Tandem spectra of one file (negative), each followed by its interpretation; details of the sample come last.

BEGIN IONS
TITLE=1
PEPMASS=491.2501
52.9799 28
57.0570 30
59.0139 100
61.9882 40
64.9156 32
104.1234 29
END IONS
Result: Tentative composition C23H39O11-. This ion alone may not settle the call. The spectrum may be mixed. RT 274 s. CE 30.

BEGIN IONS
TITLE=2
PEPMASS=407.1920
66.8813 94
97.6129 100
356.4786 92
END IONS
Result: Tentative composition C18H31O10-. A better scan would help confirm this. Much of the strong signal is not assigned to this ion. RT 272 s. CE 30.

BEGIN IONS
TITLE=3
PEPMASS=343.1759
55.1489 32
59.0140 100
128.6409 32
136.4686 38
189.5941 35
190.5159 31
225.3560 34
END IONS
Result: Ion formula C17H27O7-; adduct and structure open. A better scan would help confirm this. Much of the strong signal is not assigned to this ion. The spectrum may be mixed. RT 273 s. CE 30.

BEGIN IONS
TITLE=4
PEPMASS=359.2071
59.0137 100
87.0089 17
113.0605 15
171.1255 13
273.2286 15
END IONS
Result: Tentative composition C18H31O7-. Confidence 0.75. The spectrum may be mixed. RT 272 s. CE 30.
Peak formulas, by exact mass: 59.0137 C2H3O2-; 87.0089 C3H3O3-; 113.0605 C6H9O2-

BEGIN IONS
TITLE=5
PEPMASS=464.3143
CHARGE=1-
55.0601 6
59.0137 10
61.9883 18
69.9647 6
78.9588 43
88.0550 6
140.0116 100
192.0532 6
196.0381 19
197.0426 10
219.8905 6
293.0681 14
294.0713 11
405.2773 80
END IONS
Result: Tentative composition C23H47NO6P-. Likely class: Glycerophospholipids. Confidence 0.88. RT 272 s. CE 30.
Peak formulas, by exact mass: 59.0137 C2H3O2-; 78.9588 O3P-; 140.0116 C2H7NO4P-; 196.0381 C5H11NO5P-; 405.2773 C21H42O5P-

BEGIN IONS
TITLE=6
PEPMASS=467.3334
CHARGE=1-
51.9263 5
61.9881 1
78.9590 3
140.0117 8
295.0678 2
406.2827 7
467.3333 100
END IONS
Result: Tentative composition C23H49NO6P-. The selected precursor is its M+1 isotope peak. RT 273 s. CE 30.

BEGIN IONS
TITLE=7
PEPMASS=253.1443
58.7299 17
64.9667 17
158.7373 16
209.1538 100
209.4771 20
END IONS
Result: C14H21O4-; most likely C14H22O4 as [M-H]-. No structure assigned. A better scan would help confirm this. Confidence 0.74. The spectrum may be mixed. RT 272 s. CE 30.
Peak formulas, by exact mass: 209.1538 C13H21O2-
Possible structures for C14H22O4 [M-H]- (probability): C=C1C(=O)OC(CCCCCCCC)C1C(=O)O (0.25); something else (0.75)

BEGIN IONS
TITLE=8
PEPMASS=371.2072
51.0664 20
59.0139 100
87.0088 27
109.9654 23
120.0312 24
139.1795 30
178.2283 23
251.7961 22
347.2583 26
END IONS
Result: Tentative composition C19H31O7-. Much of the strong signal is not assigned to this ion. The spectrum may be mixed. RT 274 s. CE 30.

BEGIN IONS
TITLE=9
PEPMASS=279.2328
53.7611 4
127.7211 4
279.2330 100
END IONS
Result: Tentative composition C18H31O2-. A better scan would help confirm this. RT 276 s. CE 30.

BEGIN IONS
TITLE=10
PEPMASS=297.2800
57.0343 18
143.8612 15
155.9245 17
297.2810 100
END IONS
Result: Tentative composition C19H37O2-. A better scan would help confirm this. The spectrum may be mixed. RT 272 s. CE 30.

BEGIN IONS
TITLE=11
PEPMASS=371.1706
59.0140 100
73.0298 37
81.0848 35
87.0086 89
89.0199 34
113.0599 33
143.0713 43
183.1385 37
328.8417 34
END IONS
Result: Tentative composition C18H27O8-. Confidence 0.77. The spectrum may be mixed. RT 275 s. CE 30.
Peak formulas, by exact mass: 59.0140 C2H3O2-; 73.0298 C3H5O2-; 87.0086 C3H3O3-; 113.0599 C6H9O2-; 143.0713 C7H11O3-; 183.1385 C11H19O2-

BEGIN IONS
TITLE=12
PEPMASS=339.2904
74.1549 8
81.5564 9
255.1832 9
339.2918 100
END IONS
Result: Tentative composition C21H39O3-. A better scan would help confirm this. RT 272 s. CE 30.

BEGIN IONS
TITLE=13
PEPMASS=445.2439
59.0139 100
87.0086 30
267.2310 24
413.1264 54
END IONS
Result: Tentative composition C22H37O9-. A better scan would help confirm this. Confidence 0.89. The spectrum may be mixed. RT 275 s. CE 30.
Peak formulas, by exact mass: 59.0139 C2H3O2-; 87.0086 C3H3O3-

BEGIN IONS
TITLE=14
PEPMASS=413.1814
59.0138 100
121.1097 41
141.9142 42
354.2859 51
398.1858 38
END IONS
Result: Tentative composition C20H29O9-. This ion alone may not settle the call. Much of the strong signal is not assigned to this ion. The spectrum may be mixed. RT 272 s. CE 30.

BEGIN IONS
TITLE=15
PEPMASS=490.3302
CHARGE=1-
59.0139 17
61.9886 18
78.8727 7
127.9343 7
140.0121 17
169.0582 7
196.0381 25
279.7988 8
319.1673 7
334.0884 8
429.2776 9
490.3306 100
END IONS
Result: Ion formula C25H49NO6P-; adduct and structure open. Likely class: Glycerophospholipids. A better scan would help confirm this. Confidence 0.97. RT 273 s. CE 30.
Peak formulas, by exact mass: 59.0139 C2H3O2-; 140.0121 C2H7NO4P-; 196.0381 C5H11NO5P-; 319.1673 C15H28O5P-; 429.2776 C23H42O5P-; 490.3306 C25H49NO6P- precursor

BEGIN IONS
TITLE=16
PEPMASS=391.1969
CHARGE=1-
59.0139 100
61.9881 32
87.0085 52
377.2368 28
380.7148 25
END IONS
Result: Tentative composition C18H31O9-. Confidence 0.83. RT 272 s. CE 30.
Peak formulas, by exact mass: 59.0139 C2H3O2-; 87.0085 C3H3O3-

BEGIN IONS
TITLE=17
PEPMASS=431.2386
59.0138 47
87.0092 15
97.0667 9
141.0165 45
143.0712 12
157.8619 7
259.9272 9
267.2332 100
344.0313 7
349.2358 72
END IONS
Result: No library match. No formula scored well. The spectrum may be mixed. RT 276 s. CE 30.

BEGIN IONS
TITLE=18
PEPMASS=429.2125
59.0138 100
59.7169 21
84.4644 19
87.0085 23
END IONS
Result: Tentative composition C21H33O9-. Confidence 0.62. The spectrum may be mixed. RT 273 s. CE 30.
Peak formulas, by exact mass: 59.0138 C2H3O2-; 87.0085 C3H3O3-

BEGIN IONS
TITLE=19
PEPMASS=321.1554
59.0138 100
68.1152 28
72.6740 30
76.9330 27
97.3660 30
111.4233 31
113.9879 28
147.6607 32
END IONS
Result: Ion formula C14H25O8-; adduct and structure open. A better scan would help confirm this. Much of the strong signal is not assigned to this ion. RT 272 s. CE 30.

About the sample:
Source: Caenorhabditis elegans
Mass spectrometer: Thermo Orbitrap ID-X Tribrid
Preparation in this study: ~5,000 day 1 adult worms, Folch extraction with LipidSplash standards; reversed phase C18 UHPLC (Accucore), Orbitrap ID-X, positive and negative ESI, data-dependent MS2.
Genotype: wild type
Medium: NGM plates with OP50, 51 mM NaCl
Material: whole worms (day 1 adults)
Time: day 1 adult
Method: negative mode lipidomics, C18
Dataset: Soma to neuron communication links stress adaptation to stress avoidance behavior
